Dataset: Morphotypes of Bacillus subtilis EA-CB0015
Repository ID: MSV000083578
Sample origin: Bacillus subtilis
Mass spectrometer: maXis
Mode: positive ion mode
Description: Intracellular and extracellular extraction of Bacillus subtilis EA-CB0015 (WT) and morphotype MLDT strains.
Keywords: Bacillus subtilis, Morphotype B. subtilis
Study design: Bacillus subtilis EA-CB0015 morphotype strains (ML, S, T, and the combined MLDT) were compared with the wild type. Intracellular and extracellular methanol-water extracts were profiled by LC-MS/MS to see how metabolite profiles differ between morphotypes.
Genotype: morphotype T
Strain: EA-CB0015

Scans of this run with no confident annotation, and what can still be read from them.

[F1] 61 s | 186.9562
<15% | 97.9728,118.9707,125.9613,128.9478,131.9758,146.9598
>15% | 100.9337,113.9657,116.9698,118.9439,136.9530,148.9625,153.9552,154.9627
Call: Reads as inorganic or metal-containing ion. Estimated probability 0.80.

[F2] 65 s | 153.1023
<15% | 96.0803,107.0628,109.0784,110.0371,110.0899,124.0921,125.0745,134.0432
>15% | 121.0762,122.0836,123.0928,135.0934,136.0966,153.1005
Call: Precursor loses H2O to 135.0934, CH2O to 123.0928, CH4O to 121.0762. Formula candidates: C8H13N2O+ (46% of fragment height). The first would be C8H12N2O as [M+H]+. Under C8H13N2O+: peaks explained: 135.0934 C8H11N2+, 123.0928 C7H11N2+, 121.0762 C7H9N2+, 96.0803 C6H10N+. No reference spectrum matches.

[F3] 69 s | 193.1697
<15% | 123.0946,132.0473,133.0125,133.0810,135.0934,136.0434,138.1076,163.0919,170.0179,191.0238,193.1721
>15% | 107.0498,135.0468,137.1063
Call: Likely formula C12H20N2 ([M+H]+, ion C12H21N2+). A better scan would help confirm this. Estimated probability 0.74.
Peaks: 193.1721 C12H21N2+ precursor; 137.1063 C8H13N2+ (loss of C4H8); 135.0934 C8H11N2+ (loss of C4H10)

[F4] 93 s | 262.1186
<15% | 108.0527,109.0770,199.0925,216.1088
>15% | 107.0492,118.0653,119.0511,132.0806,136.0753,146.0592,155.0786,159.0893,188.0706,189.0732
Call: Likely Glycyl-tryptophan, NCC(=O)NC(Cc1c[nH]c2ccccc12)C(=O)O or a close isomer (C13H15N3O3, [M+H]+). Estimated probability 0.71.
Peaks: 188.0706 C11H10NO2+ (loss of C2H6N2O); 146.0592 C9H8NO+; 136.0753 C8H10NO+; 132.0806 C9H10N+; 118.0653 C8H8N+; 109.0770 C6H9N2+; 107.0492 C7H7O+
Chance of each structure for C13H15N3O3 [M+H]+: Glycyl-tryptophan, NCC(=O)NC(Cc1c[nH]c2ccccc12)C(=O)O: 0.71; not listed: 0.29

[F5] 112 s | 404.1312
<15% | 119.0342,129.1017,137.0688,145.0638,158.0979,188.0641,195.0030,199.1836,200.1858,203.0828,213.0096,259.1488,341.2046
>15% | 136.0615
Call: Likely formula C14H22N5O7P ([M+H]+, ion C14H23N5O7P+). A better scan would help confirm this. Estimated probability 0.71.
Peaks: 158.0979 C11H12N+; 129.1017 C6H13N2O+
Chance of each structure for C14H22N5O7P [M+H]+: B-Factor, CCCCOP(=O)(O)OC1C(CO)OC(n2cnc3c(N)ncnc32)C1O: 0.25; CCOP(=O)(OCC)OCC1OC(n2cnc3c(N)ncnc32)C(O)C1O: 0.07; CCCCOP(=O)(O)OCC1OC(n2cnc3c(N)ncnc32)C(O)C1O: 0.03; not listed: 0.65

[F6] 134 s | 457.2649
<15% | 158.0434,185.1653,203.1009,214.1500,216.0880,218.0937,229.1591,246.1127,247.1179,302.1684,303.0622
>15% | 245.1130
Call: Likely formula C21H36N4O7 ([M+H]+, ion C21H37N4O7+). A better scan would help confirm this. Estimated probability 0.81.
Peaks: 246.1127 C14H16NO3+; 245.1130 C10H17N2O5+; 229.1591 C16H21O+; 216.0880 C9H14NO5+; 185.1653 C10H21N2O+

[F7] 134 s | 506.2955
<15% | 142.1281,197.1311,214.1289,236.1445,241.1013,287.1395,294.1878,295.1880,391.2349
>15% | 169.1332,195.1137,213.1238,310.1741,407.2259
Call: Likely formula C25H39N5O6 ([M+H]+, ion C25H40N5O6+). Likely class: Polypeptides. A better scan would help confirm this. Estimated probability 0.93.
Peaks: 391.2349 C20H31N4O4+; 310.1741 C10H24N5O6+; 295.1880 C12H27N2O6+; 294.1878 C20H24NO+; 287.1395 C16H19N2O3+; 241.1013 C19H13+; 236.1445 C17H18N+; 213.1238 C10H17N2O3+; 195.1137 C10H15N2O2+; 169.1332 C9H17N2O+
Chance of each structure for C25H39N5O6 [M+H]+: CC(C)C(N)C(=O)N1CCCC1C(=O)N1CCCC1C(=O)N1CCCC1C(=O)N1CCCC1C(=O)O (in silico): 0.18; not listed: 0.82

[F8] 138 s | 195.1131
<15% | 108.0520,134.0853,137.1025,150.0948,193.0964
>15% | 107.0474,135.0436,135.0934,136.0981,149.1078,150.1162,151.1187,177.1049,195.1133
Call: The ion is C10H15N2O2+. A better scan would help confirm this.

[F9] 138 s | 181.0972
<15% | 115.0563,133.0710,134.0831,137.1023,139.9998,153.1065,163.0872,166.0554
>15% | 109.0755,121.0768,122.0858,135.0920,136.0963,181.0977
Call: The ion is C9H13N2O2+. A better scan would help confirm this. Estimated probability 0.97.
Peaks: 181.0977 C9H13N2O2+ precursor; 163.0872 C9H11N2O+ (loss of H2O); 135.0920 C8H11N2+ (loss of CH2O2); 121.0768 C7H9N2+ (loss of C2H4O2); 109.0755 C6H9N2+ (loss of C3H4O2)

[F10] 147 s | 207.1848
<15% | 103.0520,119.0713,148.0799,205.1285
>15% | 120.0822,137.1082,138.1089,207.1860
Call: Likely formula C13H22N2 ([M+H]+, ion C13H23N2+). A better scan would help confirm this. Estimated probability 0.81.
Peaks: 207.1860 C13H23N2+ precursor; 137.1082 C8H13N2+ (loss of C5H10); 120.0822 C8H10N+ (loss of C5H13N)

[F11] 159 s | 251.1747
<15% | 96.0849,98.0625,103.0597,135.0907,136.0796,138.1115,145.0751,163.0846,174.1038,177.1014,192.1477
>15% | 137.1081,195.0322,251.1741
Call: Likely formula C14H22N2O2 ([M+H]+, ion C14H23N2O2+). A better scan would help confirm this. Estimated probability 0.72.
Peaks: 251.1741 C14H23N2O2+ precursor; 177.1014 C10H13N2O+ (loss of C4H10O); 137.1081 C8H13N2+

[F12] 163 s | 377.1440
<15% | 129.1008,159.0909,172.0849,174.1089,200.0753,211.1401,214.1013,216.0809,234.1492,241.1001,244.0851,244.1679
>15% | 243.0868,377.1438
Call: [M+H]+ of C17H20N4O6; best candidate, uncertain: Riboflavin, Cc1cc2nc3c(=O)[nH]c(=O)nc-3n(CC(O)C(O)C(O)CO)c2cc1C. Likely class: Pteridines and derivatives. Estimated probability 0.61.
Peaks: 377.1438 C17H21N4O6+ precursor; 234.1492 C14H20NO2+; 216.0809 C16H10N+; 159.0909 C10H11N2+
Chance of each structure for C17H20N4O6 [M+H]+: Riboflavin, Cc1cc2nc3c(=O)[nH]c(=O)nc-3n(CC(O)C(O)C(O)CO)c2cc1C: 0.61; Cc1cc2nc(-c3nnco3)c(=O)n(CC(O)C(O)C(O)CO)c2cc1C: 0.11; Cc1cc2nc3[nH]c(=O)n(CC(O)C(O)C(O)CO)c(=O)c3nc2cc1C: 0.05; Cc1cccc2c1nc1c(=O)n(C)c(=O)nc-1n2CC(O)C(O)C(O)CO: 0.05; Cc1cc2nc3c(=O)[nH]c(=O)[nH]c3nc2cc1CCC(O)C(O)C(O)CO: 0.04; not listed: 0.14

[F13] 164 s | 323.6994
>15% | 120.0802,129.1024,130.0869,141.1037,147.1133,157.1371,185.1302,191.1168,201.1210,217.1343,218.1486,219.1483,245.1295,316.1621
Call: No formula scored well. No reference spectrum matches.

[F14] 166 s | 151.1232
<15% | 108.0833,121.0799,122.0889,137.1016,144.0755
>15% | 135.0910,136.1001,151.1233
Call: [M+H]+ of C9H14N2; best candidate, uncertain: 2-ethyl-3,5,6-trimethylpyrazine, CCc1nc(C)c(C)nc1C. A better scan would help confirm this. Estimated probability 0.51.
Peaks: 151.1233 C9H15N2+ precursor; 135.0910 C8H11N2+ (loss of CH4)
Chance of each structure for C9H14N2 [M+H]+: 2-ethyl-3,5,6-trimethylpyrazine, CCc1nc(C)c(C)nc1C: 0.51; Diethylmethyl pyrazine, CCc1ncc(C)nc1CC: 0.06; not listed: 0.43

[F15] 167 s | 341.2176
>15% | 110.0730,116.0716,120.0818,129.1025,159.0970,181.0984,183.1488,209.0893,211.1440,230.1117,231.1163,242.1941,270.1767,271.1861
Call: By mass alone: 120.0818 C8H10N+, 116.0716 C5H10NO2+. Possible markers: 120.0818 (phenylalanine immonium). No formula scored well. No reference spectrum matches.

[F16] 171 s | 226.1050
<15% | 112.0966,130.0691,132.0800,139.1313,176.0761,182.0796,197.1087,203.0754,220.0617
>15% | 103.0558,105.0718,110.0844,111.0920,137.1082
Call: Best ion formula, uncertain: C11H16NO4+. This ion alone may not settle the call.

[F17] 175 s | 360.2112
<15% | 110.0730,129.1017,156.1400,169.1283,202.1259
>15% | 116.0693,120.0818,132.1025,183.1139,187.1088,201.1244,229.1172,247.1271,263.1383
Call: Likely formula C16H29N3O6 ([M+H]+, ion C16H30N3O6+). A better scan would help confirm this. Estimated probability 0.90.
Peaks: 263.1383 C14H19N2O3+ (loss of C2H11NO3); 229.1172 C10H17N2O4+; 201.1244 C9H17N2O3+; 187.1088 C8H15N2O3+; 183.1139 C9H15N2O2+; 156.1400 C9H18NO+; 132.1025 C6H14NO2+; 129.1017 C6H13N2O+; 120.0818 C8H10N+
Chance of each structure for C16H29N3O6 [M+H]+: Asp-Leu-Leu, CC(C)CC(NC(=O)C(CC(C)C)NC(=O)C(N)CC(=O)O)C(=O)O: 0.07; Asp-Ile-Ile, CCC(C)C(NC(=O)C(NC(=O)C(N)CC(=O)O)C(C)CC)C(=O)O: 0.05; Asp-Ile-Leu, CCC(C)C(NC(=O)C(N)CC(=O)O)C(=O)NC(CC(C)C)C(=O)O: 0.03; Leu-Asp-Leu, CC(C)CC(N)C(=O)NC(CC(=O)O)C(=O)NC(CC(C)C)C(=O)O: 0.03; Leu-Asp-Ile, CCC(C)C(NC(=O)C(CC(=O)O)NC(=O)C(N)CC(C)C)C(=O)O: 0.03; not listed: 0.79

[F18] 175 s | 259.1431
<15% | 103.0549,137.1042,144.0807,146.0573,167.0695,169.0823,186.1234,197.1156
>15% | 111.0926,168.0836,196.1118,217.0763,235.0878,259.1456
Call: Best ion formula, uncertain: C15H19N2O2+. A better scan would help confirm this.

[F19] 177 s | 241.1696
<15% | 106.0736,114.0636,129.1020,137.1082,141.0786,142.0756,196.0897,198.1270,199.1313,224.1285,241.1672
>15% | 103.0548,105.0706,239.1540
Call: Likely formula C16H20N2 ([M+H]+, ion C16H21N2+). A better scan would help confirm this. Estimated probability 0.78.
Peaks: 198.1270 C14H16N+ (loss of C2H5N); 137.1082 C8H13N2+; 105.0706 C8H9+; 103.0548 C8H7+

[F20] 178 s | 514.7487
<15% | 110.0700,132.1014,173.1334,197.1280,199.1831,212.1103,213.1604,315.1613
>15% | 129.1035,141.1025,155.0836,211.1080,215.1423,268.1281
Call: By mass alone: 173.1334 C13H17+, 129.1035 C6H13N2O+. No formula scored well. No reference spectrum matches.

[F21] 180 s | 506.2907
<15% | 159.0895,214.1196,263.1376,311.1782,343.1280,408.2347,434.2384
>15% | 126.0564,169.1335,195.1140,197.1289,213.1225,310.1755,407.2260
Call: By mass alone: 126.0564 C6H8NO2+. No formula scored well. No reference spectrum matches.

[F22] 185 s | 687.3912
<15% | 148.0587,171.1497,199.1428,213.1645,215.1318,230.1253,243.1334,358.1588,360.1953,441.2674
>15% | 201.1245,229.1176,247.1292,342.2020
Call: Likely formula C31H54N6O11 ([M+H]+, ion C31H55N6O11+). A better scan would help confirm this. Estimated probability 0.88.
Peaks: 243.1334 C11H19N2O4+; 230.1253 C8H16N5O3+; 213.1645 C16H21+; 201.1245 C9H17N2O3+; 171.1497 C9H19N2O+

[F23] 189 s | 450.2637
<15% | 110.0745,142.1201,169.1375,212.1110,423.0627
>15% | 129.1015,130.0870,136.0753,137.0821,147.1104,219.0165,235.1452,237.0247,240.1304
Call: No formula scored well. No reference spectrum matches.

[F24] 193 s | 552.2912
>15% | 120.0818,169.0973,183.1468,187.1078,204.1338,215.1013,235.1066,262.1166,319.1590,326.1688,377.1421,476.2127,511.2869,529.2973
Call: By mass alone: 120.0818 C8H10N+. Possible markers: 120.0818 (phenylalanine immonium). No formula scored well. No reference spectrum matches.

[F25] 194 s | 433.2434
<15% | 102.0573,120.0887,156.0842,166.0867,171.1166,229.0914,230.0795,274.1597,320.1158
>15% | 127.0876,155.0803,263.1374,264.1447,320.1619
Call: Best ion formula, uncertain: C22H33N4O5+. A better scan would help confirm this. Estimated probability 0.75.
Peaks: 320.1619 C16H22N3O4+; 274.1597 C20H20N+; 230.0795 C8H12N3O5+; 171.1166 C13H15+; 166.0867 C9H12NO2+; 127.0876 C6H11N2O+
Chance of each structure for C22H32N4O5 [M+H]+: CC(N)C(=O)NC(C(=O)N1CCCC1C(=O)NC(Cc1ccccc1)C(=O)O)C(C)C: 0.15; CCC(C)C(N)C(=O)NCC(=O)N1CCCC1C(=O)NC(Cc1ccccc1)C(=O)O (in silico): 0.04; not listed: 0.81

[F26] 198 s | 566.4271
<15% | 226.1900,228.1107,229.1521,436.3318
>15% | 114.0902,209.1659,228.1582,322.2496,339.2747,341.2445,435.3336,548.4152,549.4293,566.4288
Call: Likely formula C30H55N5O5 ([M+H]+, ion C30H56N5O5+). Estimated probability 0.80.
Peaks: 566.4288 C30H56N5O5+ precursor; 548.4152 C30H54N5O4+ (loss of H2O); 435.3336 C24H43N4O3+; 341.2445 C18H33N2O4+; 339.2747 C18H35N4O2+; 322.2496 C18H32N3O2+; 228.1107 C8H14N5O3+; 226.1900 C12H24N3O+; 209.1659 C12H21N2O+
Chance of each structure for C30H55N5O5 [M+H]+: O=C1CCCCCNC(=O)CCCCCNC(=O)CCCCCNC(=O)CCCCCNC(=O)CCCCCN1: 0.45; not listed: 0.55

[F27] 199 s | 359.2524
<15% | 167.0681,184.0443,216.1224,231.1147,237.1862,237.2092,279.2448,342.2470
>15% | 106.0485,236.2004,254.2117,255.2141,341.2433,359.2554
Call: Precursor loses H2O to 341.2433. Formula candidates: C18H35N2O5+ (67% of fragment height). The first would be C18H34N2O5 as [M+H]+. Under C18H35N2O5+: peaks explained: 341.2433 C18H33N2O4+, 279.2448 C17H31N2O+, 254.2117 C15H28NO2+, 237.1862 C15H25O2+, 236.2004 C15H26NO+, 216.1224 C10H18NO4+, 167.0681 C4H11N2O5+. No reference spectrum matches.

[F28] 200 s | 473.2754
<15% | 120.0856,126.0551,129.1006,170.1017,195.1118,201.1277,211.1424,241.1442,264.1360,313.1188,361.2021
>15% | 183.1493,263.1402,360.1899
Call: Best ion formula, uncertain: C25H37N4O5+. Estimated probability 0.61.
Peaks: 360.1899 C19H26N3O4+; 313.1188 C17H17N2O4+; 264.1360 C13H18N3O3+; 263.1402 C14H19N2O3+; 211.1424 C6H19N4O4+; 201.1277 C14H17O+; 195.1118 C10H15N2O2+; 183.1493 C10H19N2O+; 126.0551 C6H8NO2+

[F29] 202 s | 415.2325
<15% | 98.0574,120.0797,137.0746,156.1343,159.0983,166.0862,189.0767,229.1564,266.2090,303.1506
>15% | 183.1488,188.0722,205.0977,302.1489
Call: Tentatively CCC(C)C(N)C(=O)N1CCCC1C(=O)NC(Cc1c[nH]c2ccccc12)C(=O)O or a related isomer (C22H30N4O4, [M+H]+). Likely class: Carboxylic acids and derivatives. Estimated probability 0.52.
Peaks: 302.1489 C16H20N3O3+; 229.1564 C11H21N2O3+; 205.0977 C11H13N2O2+; 188.0722 C11H10NO2+; 183.1488 C10H19N2O+; 166.0862 C9H12NO2+; 120.0797 C8H10N+
Chance of each structure for C22H30N4O4 [M+H]+: CCC(C)C(N)C(=O)N1CCCC1C(=O)NC(Cc1c[nH]c2ccccc12)C(=O)O: 0.23; CC(C)CC(N)C(=O)N1CCCC1C(=O)NC(Cc1c[nH]c2ccccc12)C(=O)O: 0.16; not listed: 0.61
